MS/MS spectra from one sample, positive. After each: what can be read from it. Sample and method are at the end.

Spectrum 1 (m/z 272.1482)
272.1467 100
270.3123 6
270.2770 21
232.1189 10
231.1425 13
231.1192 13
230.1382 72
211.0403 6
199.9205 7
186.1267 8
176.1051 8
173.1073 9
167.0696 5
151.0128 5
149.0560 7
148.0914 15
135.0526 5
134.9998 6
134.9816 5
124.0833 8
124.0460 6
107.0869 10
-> Losses from the precursor: C2H2O to 230.1382. Tentative formulas, best first: C13H22NO5+, score 0.10. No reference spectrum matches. Retention 9.5 min.

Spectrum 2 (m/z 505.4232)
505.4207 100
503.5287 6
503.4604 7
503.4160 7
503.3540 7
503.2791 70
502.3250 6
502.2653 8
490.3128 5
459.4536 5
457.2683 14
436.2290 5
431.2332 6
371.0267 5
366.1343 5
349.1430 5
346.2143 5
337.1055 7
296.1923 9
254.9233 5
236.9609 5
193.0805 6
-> The ion is C30H58NaO4+. Another ion of the same compound would help confirm this. Retention 9.5 min.

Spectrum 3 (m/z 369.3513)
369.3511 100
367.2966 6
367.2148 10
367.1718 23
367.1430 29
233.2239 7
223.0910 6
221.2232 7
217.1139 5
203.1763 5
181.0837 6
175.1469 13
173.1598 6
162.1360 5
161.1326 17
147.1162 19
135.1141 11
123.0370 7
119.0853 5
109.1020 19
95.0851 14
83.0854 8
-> Ion formula probably C27H45+. Retention 9.5 min.

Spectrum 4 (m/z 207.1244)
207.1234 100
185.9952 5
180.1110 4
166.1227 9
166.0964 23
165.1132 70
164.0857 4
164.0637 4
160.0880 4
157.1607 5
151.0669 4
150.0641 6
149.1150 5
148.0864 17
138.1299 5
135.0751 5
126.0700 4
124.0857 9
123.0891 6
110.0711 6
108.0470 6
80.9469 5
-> Ion formula probably C10H15N4O+. Retention 9.5 min.
Peak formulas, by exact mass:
- 207.1234 C10H15N4O+ precursor
- 166.0964 C8H12N3O+ (C2H3N lost)
- 165.1132 C8H13N4+ (C2H2O lost)
- 160.0880 C9H10N3+ (CH5NO lost)
- 148.0864 C8H10N3+ (C2H5NO lost)
- 110.0711 C5H8N3+ (C5H7NO lost)

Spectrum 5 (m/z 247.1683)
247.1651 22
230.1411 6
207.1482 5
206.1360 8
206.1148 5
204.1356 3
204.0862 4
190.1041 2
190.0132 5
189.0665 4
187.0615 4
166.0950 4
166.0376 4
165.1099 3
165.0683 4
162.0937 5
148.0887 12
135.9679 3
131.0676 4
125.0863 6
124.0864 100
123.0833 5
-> Ion formula probably C12H19N6+. This scan alone may not settle the call. Retention 9.5 min.
Peak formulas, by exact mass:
- 247.1651 C12H19N6+ precursor
- 230.1411 C12H16N5+ (NH3 lost)
- 124.0864 C6H10N3+ (C6H9N3 lost)

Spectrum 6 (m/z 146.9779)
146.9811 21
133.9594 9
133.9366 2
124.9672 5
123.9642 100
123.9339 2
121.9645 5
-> Likely inorganic or metal-containing ion. Retention 9.6 min.

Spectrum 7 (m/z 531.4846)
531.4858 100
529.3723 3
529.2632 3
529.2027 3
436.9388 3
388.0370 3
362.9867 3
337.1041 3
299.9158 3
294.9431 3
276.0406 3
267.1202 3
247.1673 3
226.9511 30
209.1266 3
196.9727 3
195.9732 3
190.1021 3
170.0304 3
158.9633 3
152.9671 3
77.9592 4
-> The ion is C32H64N2NaO2+. Another ion of the same compound would help confirm this. Retention 9.6 min.

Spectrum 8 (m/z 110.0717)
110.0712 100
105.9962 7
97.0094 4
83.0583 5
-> Ion formula probably C5H8N3+. This scan alone may not settle the call. Retention 9.6 min.

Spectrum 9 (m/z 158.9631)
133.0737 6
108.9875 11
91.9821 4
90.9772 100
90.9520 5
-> Reads as salt cluster ion (C2H2O4Na3+). Retention 9.6 min.

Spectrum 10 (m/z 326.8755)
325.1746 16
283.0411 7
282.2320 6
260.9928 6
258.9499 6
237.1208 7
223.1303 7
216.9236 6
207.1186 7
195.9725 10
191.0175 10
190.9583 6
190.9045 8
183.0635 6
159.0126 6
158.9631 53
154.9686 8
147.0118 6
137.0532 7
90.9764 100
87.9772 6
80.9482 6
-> Reads as salt cluster ion (C2H6O6Cl2Na4K+). This scan alone may not settle the call. Retention 9.6 min.

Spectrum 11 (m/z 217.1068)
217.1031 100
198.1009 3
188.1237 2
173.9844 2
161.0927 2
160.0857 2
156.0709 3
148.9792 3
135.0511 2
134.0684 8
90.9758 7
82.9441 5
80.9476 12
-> Likely inorganic or metal-containing ion. This scan alone may not settle the call. Retention 9.6 min.

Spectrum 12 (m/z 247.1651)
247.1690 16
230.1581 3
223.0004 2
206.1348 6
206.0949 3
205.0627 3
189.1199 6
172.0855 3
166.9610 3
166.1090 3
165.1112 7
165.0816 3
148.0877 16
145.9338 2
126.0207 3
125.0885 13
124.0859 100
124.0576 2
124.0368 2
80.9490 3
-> Ion formula probably C12H19N6+. This scan alone may not settle the call. Retention 9.7 min.
Peak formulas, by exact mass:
- 247.1690 C12H19N6+ precursor
- 148.0877 C8H10N3+ (C4H9N3 lost)
- 124.0859 C6H10N3+ (C6H9N3 lost)

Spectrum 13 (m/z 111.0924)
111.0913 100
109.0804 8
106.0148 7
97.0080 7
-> Ion formula probably C6H11N2+. Retention 9.7 min.

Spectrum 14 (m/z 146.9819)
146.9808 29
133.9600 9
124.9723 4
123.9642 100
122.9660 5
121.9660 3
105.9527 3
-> Likely inorganic or metal-containing ion. Retention 9.7 min.

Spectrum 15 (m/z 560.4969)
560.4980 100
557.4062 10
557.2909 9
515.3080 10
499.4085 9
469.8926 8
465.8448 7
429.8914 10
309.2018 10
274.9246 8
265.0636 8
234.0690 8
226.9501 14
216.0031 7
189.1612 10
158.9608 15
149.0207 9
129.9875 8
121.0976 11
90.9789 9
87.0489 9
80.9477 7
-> Ion formula probably C34H67NNaO3+. Another ion of the same compound would help confirm this. Retention 9.7 min.

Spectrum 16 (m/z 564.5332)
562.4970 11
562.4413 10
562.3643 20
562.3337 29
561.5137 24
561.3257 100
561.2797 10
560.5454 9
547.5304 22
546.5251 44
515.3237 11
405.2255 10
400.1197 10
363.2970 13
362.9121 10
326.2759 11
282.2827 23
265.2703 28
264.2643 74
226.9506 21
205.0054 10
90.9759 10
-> Ion formula probably C36H70NO3+. Some main peaks are unassigned, so the spectrum may be mixed. Retention 9.8 min.

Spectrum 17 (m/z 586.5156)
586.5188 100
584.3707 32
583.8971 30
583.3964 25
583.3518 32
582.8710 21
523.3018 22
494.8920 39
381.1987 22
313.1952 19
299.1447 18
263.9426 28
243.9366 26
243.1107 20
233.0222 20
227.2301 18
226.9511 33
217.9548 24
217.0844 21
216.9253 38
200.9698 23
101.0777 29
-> Ion formula probably C36H69NNaO3+. Another ion of the same compound would help confirm this. Some main peaks are unassigned, so the spectrum may be mixed. Retention 9.8 min.

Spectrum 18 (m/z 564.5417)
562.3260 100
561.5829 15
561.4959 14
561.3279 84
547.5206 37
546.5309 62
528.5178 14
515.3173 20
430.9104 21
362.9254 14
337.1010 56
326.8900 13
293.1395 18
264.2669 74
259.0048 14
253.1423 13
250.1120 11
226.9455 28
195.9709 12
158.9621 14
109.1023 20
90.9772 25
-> Losses from the precursor: H2O to 546.5309, 2 H2O to 528.5178. Fragments with one fitting formula: 109.1023 C8H13+. Formula: undetermined. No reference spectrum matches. Retention 9.8 min.

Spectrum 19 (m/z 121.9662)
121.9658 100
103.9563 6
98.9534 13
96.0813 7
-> Likely inorganic or metal-containing ion. Retention 9.8 min.

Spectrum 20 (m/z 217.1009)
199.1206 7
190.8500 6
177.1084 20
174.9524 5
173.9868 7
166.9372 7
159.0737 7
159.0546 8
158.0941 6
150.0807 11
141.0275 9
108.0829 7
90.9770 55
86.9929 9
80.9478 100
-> Likely inorganic or metal-containing ion. This scan alone may not settle the call. Retention 9.9 min.

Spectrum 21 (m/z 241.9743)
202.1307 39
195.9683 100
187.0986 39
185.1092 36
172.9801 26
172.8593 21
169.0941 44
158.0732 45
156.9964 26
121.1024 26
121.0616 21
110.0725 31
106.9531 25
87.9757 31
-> Losses from the precursor: CH2O2 to 195.9683. Formula: undetermined. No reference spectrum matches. Retention 9.9 min.

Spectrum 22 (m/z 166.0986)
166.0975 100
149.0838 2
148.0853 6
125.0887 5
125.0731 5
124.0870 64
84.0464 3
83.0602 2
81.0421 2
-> Ion formula probably C8H12N3O+. This scan alone may not settle the call. Retention 9.9 min.
Peak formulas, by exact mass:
- 166.0975 C8H12N3O+ precursor
- 124.0870 C6H10N3+ (C2H2O lost)
Ranked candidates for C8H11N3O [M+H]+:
- CC(=O)Nc1cnc(C)nc1C (in silico) (0.05)
- N-(2,5-dimethylpyrimidin-4-yl)acetamide, CC(=O)Nc1nc(C)ncc1C (in silico) (0.04)
- N-(4,6-dimethylpyrimidin-2-yl)acetamide, CC(=O)Nc1nc(C)cc(C)n1 (0.04)
- 1-(4,6-dimethyl-1,3,5-triazin-2-yl)propan-2-one, CC(=O)Cc1nc(C)nc(C)n1 (0.04)
- something else (0.83)

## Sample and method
Sample origin: Homo sapiens
Mass spectrometer: impact
Method: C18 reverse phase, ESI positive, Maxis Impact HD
Clinical group: healthy
Material: feces
Time: day 18
Extract: ethanol-water (9:1)
Project: Malawi Legume Study
